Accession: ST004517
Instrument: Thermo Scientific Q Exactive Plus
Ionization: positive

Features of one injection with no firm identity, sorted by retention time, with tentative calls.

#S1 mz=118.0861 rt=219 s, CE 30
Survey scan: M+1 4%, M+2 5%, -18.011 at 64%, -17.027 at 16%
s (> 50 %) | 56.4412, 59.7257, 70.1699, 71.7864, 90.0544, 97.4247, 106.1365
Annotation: Tentative composition C5H12NO2+. This scan alone may not settle the call. Some main peaks are unassigned, so the spectrum may be mixed.

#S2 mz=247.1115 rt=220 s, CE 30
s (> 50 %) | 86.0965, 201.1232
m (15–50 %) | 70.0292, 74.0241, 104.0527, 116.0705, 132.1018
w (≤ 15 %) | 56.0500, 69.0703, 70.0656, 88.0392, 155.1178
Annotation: Tentative composition C10H19N2O3S+. Likely class: Carboxylic acids and derivatives. (p = 0.68) The spectrum may be mixed.
Fragment ions: m/z 56.0500 C3H6N+; m/z 69.0703 C5H9+; m/z 70.0292 C3H4NO+; m/z 70.0656 C4H8N+; m/z 74.0241 C2H4NO2+; m/z 86.0965 C5H12N+; m/z 88.0392 C3H6NO2+; m/z 104.0527 C4H10NS+; m/z 116.0705 C5H10NO2+; m/z 132.1018 C6H14NO2+; m/z 155.1178 C8H15N2O+ loss of C2H4O2S; m/z 201.1232 C9H17N2O3+ loss of CH2S
Structure candidates for C10H18N2O3S [M+H]+, most likely first: Prolyl-Methionine, CSCCC(NC(=O)C1CCCN1)C(=O)O (12%); other (88%)

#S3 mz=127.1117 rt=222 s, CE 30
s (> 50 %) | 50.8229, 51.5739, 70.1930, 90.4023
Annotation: Tentative composition C8H15O+. This ion alone may not settle the call. Some main peaks are unassigned, so the spectrum may be mixed. The spectrum may be mixed.

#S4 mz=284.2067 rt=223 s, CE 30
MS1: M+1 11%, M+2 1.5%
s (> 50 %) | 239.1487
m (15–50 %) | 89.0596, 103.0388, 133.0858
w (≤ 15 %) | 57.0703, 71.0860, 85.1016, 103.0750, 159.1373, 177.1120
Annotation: Tentatively 3,6,9,12,15-Pentaoxaheptadecan-1-ol, CCOCCOCCOCCOCCOCCO (C12H26O6, [M+NH4]+). Likely class: Organooxygen compounds. (p = 0.51).
Fragment ions: m/z 57.0703 C4H9+; m/z 71.0860 C5H11+; m/z 85.1016 C6H13+; m/z 89.0596 C4H9O2+; m/z 103.0388 C4H7O3+; m/z 103.0750 C5H11O2+; m/z 159.1373 C9H19O2+; m/z 239.1487 C10H23O6+ loss of C2H7N
Structure candidates for C12H26O6 [M+NH4]+, most likely first: 3,6,9,12,15-Pentaoxaheptadecan-1-ol, CCOCCOCCOCCOCCOCCO (51%); other (49%)

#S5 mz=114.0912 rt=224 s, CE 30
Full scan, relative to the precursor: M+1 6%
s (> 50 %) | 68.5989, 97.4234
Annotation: Tentative composition C6H12NO+. This scan alone may not settle the call. Some main peaks are unassigned, so the spectrum may be mixed.

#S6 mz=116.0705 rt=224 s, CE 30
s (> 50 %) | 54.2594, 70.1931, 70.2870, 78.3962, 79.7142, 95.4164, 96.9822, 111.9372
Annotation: Tentative composition C5H10NO2+. This scan alone may not settle the call. Some main peaks are unassigned, so the spectrum may be mixed. The spectrum may be mixed.

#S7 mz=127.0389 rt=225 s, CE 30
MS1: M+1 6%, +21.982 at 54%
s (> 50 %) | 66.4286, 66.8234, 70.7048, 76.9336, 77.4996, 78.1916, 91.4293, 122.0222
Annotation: The ion is C6H7O3+. This ion alone may not settle the call. Some main peaks are unassigned, so the spectrum may be mixed.

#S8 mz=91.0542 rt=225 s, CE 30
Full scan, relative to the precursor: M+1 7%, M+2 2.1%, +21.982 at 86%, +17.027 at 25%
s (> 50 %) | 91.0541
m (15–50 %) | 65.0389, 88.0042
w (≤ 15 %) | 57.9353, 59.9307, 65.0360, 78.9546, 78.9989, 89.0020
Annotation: Tentative composition C7H7+. This scan alone may not settle the call.
